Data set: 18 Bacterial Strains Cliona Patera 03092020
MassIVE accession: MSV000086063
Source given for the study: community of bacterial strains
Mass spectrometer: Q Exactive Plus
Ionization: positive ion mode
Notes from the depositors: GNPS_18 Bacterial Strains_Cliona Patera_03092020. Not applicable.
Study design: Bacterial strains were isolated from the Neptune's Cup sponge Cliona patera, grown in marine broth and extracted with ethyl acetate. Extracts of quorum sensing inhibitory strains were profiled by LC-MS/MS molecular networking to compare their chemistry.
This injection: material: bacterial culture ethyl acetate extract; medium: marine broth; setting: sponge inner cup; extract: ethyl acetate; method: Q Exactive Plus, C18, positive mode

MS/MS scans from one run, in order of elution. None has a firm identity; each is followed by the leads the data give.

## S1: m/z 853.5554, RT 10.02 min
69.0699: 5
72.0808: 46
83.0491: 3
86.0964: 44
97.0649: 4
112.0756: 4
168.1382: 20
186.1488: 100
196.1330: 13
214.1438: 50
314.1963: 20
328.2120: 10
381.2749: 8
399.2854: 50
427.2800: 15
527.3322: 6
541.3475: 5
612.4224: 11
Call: Fragments with one fitting formula: 168.1382 C10H18NO+, 86.0964 C5H12N+, 72.0808 C4H10N+. Formula: undetermined. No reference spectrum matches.

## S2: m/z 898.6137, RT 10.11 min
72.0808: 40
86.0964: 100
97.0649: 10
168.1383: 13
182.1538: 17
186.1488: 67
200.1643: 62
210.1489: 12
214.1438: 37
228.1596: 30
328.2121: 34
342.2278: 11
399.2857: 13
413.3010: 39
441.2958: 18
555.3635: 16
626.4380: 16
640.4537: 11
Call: Fragments with one fitting formula: 168.1383 C10H18NO+, 97.0649 C6H9O+, 86.0964 C5H12N+, 72.0808 C4H10N+. Formula: undetermined. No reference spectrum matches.

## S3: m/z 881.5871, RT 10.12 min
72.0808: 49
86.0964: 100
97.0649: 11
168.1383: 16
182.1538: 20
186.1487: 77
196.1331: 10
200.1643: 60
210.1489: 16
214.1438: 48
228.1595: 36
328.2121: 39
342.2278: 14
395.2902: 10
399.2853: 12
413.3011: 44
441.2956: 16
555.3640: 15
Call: Fragments with one fitting formula: 168.1383 C10H18NO+, 97.0649 C6H9O+, 86.0964 C5H12N+, 72.0808 C4H10N+. Formula: undetermined. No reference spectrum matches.

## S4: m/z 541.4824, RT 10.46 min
55.0545: 9 "C4H7+"
57.0337: 9 "C3H5O+"
57.0701: 37 "C4H9+"
67.0544: 18 "C5H7+"
69.0699: 27 "C5H9+"
71.0856: 30 "C5H11+"
81.0698: 39 "C6H9+"
83.0854: 22 "C6H11+"
85.1012: 17 "C6H13+"
95.0856: 46 "C7H11+"
97.1012: 19 "C7H13+"
109.1012: 23 "C8H13+"
111.1167: 10 "C8H15+"
121.1013: 9 "C9H13+"
123.1168: 16 "C9H15+"
299.2581: 100 "C18H35O3+"
474.4358: 7
523.4724: 26 "C33H63O4+ (H2O lost)"
Call: Best ion formula, uncertain: C33H65O5+.

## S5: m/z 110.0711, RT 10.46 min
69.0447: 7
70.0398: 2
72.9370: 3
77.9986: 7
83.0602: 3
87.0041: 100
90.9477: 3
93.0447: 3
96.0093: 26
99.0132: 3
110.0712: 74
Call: Ion C5H8N3+, likely [M+H]+ of C5H7N3; structure open. Much of the strong signal is not assigned to this ion.

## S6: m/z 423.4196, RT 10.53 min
55.0545: 42 "C4H7+"
57.0702: 57 "C4H9+"
67.0543: 34 "C5H7+"
69.0699: 88 "C5H9+"
71.0855: 45 "C5H11+"
81.0699: 67 "C6H9+"
83.0855: 75 "C6H11+"
85.0648: 21 "C5H9O+"
85.1012: 22 "C6H13+"
95.0856: 85 "C7H11+"
97.1013: 60 "C7H13+"
109.1011: 58 "C8H13+"
111.1168: 23 "C8H15+"
121.1010: 15 "C9H13+"
123.1168: 31 "C9H15+"
135.1166: 16 "C10H15+"
137.1325: 15 "C10H17+"
423.4191: 100 "C28H55O2+ precursor"
Call: Ion C28H55O2+, likely [M+H]+ of C28H54O2; structure open. (p = 0.87)

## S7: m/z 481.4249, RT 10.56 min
55.0545: 8 "C4H7+"
57.0702: 12 "C4H9+"
67.0543: 13 "C5H7+"
69.0699: 15 "C5H9+"
81.0699: 21 "C6H9+"
83.0855: 16 "C6H11+"
93.0700: 10 "C7H9+"
95.0856: 23 "C7H11+"
97.1012: 12 "C7H13+"
107.0856: 11 "C8H11+"
109.1011: 14 "C8H13+"
121.1012: 10 "C9H13+"
123.1167: 8 "C9H15+"
135.1166: 8 "C10H15+"
149.1329: 7 "C11H17+"
403.3936: 29 "C28H51O+ (C2H6O3 lost)"
413.3777: 6 "C29H49O+ (CH8O3 lost)"
431.3885: 100 "C29H51O2+ (CH6O2 lost)"
Call: A weak lead: FA 29:2;O2 methyl ester, C30H56O4, [M+H]+. (p = 0.66)

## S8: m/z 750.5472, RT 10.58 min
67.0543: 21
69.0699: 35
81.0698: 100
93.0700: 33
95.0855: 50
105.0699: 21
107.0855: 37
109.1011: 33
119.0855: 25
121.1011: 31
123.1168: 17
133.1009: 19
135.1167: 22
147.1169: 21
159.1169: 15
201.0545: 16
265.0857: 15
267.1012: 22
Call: Fragments with one fitting formula: 159.1169 C12H15+, 147.1169 C11H15+, 135.1167 C10H15+, 133.1009 C10H13+, 123.1168 C9H15+, 121.1011 C9H13+, 119.0855 C9H11+, 109.1011 C8H13+, 107.0855 C8H11+, 105.0699 C8H9+, 95.0855 C7H11+, 93.0700 C7H9+, 81.0698 C6H9+, 69.0699 C5H9+, 67.0543 C5H7+. Formula candidates: C50H72NO4+ (100% of fragment height). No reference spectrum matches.

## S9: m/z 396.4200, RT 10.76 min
55.0544: 2 "C4H7+"
57.0702: 10 "C4H9+"
67.0541: 1 "C5H7+"
69.0700: 4 "C5H9+"
71.0491: 1 "C4H7O+"
71.0856: 3 "C5H11+"
74.0602: 3 "C3H8NO+"
81.0698: 2 "C6H9+"
83.0856: 2 "C6H11+"
85.1011: 1 "C6H13+"
88.0757: 8 "C4H10NO+"
95.0858: 2 "C7H11+"
97.1012: 2 "C7H13+"
102.0915: 4 "C5H12NO+"
109.1011: 1 "C8H13+"
116.1066: 1 "C6H14NO+"
340.3578: 17 "C22H46NO+ (C4H8 lost)"
396.4201: 100 "C26H54NO+ precursor"
Call: Ion C26H54NO+, likely [M+H]+ of C26H53NO; structure open. (p = 0.99).
Ranked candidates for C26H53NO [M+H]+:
N-(2-methylpropyl)docosanamide, CCCCCCCCCCCCCCCCCCCCCC(=O)NCC(C)C (21%)
N-butyldocosanamide, CCCCCCCCCCCCCCCCCCCCCC(=O)NCCCC (5%)
not listed (74%)

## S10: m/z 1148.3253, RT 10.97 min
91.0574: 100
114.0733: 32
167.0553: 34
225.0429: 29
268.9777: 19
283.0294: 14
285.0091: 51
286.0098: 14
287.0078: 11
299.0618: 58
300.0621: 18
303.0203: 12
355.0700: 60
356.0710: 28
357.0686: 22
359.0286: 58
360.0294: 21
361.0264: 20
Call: Reads as siloxane background ion. (p = 0.95)

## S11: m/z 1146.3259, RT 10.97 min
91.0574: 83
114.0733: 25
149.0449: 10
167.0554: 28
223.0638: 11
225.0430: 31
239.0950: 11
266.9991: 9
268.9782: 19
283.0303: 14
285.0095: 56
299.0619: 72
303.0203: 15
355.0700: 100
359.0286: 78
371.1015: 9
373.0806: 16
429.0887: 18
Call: Reads as siloxane background ion. (p = 0.95)

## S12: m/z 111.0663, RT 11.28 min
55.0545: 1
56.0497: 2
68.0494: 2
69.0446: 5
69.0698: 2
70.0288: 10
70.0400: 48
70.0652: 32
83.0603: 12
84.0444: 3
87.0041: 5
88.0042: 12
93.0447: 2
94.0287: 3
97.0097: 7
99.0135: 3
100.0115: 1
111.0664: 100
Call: Best ion formula, uncertain: C4H7N4+. This spectrum alone may not be enough to confirm it.

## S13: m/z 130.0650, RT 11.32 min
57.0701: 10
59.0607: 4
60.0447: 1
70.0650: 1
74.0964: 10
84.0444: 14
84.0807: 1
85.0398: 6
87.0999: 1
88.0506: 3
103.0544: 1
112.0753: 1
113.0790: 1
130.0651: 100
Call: Best ion formula, uncertain: C9H8N+. This spectrum alone may not be enough to confirm it.

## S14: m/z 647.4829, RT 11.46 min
67.0543: 15 "C5H7+"
69.0700: 26 "C5H9+"
79.0542: 10 "C6H7+"
81.0699: 100 "C6H9+"
93.0700: 21 "C7H9+"
95.0856: 44 "C7H11+"
105.0700: 11 "C8H9+"
107.0856: 21 "C8H11+"
109.1011: 25 "C8H13+"
121.1011: 26 "C9H13+"
123.1167: 15 "C9H15+"
133.1011: 9 "C10H13+"
135.1167: 13 "C10H15+"
149.1325: 16 "C11H17+"
187.0752: 22 "C12H11O2+"
225.0912: 37 "C15H13O2+"
227.1069: 13 "C15H15O2+"
251.1064: 18 "C17H15O2+"
Call: Best ion formula, uncertain: C46H63O2+. (p = 0.58)

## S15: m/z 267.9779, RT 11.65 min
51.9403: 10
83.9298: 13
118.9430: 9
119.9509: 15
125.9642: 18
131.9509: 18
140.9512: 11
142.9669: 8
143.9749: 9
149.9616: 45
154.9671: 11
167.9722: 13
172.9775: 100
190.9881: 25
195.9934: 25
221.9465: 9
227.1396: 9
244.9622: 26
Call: Reads as inorganic or metal-containing ion. (p = 0.80)

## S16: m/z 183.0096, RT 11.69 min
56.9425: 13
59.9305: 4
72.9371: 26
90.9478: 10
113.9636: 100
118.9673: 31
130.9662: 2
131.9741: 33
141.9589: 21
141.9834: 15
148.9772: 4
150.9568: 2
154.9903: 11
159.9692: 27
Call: Reads as inorganic or metal-containing ion. (p = 0.80)

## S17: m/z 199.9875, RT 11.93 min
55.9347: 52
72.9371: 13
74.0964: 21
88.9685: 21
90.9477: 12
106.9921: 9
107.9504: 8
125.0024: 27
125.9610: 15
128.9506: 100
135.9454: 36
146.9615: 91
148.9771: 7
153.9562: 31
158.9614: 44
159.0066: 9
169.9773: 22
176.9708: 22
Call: Reads as inorganic or metal-containing ion. (p = 0.80)

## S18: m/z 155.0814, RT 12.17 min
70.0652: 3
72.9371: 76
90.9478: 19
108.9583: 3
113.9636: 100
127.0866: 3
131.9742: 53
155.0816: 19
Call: Reads as inorganic or metal-containing ion. This scan alone may not settle the call. (p = 0.78)

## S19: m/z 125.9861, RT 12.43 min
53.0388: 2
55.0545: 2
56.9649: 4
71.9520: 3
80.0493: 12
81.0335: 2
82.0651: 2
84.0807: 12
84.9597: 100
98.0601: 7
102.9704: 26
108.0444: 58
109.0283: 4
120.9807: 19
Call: Reads as calcium adduct ion (CaC3H4NO2+). (p = 0.65)

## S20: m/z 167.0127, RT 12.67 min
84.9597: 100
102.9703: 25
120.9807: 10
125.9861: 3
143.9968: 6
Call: Reads as calcium adduct ion (CaC5H7N2O2+). (p = 0.89)

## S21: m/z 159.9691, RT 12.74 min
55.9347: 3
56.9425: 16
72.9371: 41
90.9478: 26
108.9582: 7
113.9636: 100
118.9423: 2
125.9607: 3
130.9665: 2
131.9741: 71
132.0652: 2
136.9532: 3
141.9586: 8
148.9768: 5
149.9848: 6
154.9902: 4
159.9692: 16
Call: Reads as inorganic or metal-containing ion. (p = 0.80)

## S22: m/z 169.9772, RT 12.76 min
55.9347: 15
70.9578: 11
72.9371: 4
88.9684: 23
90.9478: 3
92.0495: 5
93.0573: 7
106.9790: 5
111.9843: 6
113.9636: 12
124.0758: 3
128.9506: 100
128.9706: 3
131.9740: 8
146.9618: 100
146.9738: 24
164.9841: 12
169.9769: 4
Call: Reads as inorganic or metal-containing ion. (p = 0.80)

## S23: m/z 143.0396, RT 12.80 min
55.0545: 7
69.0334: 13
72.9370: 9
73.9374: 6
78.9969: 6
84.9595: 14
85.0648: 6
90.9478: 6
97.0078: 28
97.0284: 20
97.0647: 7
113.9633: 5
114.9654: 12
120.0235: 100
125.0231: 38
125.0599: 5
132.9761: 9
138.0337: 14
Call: Fragments with one fitting formula: 97.0647 C6H9O+, 69.0334 C4H5O+. Formula: undetermined. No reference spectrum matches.

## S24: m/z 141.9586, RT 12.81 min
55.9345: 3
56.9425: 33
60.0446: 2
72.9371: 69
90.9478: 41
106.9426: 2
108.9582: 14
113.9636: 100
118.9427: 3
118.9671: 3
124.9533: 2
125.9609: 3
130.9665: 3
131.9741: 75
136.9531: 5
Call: Reads as inorganic or metal-containing ion. (p = 0.80)

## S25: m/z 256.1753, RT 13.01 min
69.0698: 2
84.9597: 2
89.0597: 100 "C4H9O2+"
107.0703: 4
133.0858: 61 "C6H13O3+"
151.0967: 4
177.1116: 9 "C8H17O4+ (C2H9NO2 lost)"
195.1224: 3
211.1441: 2
232.9288: 2
239.1489: 41 "C10H23O6+ (NH3 lost)"
250.9387: 4
Call: Likely pentaethylene glycol, OCCOCCOCCOCCOCCO or a close isomer (C10H22O6, [M+NH4]+). (p = 0.75).
Ranked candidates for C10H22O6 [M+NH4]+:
pentaethylene glycol, OCCOCCOCCOCCOCCO (45%)
not listed (55%)
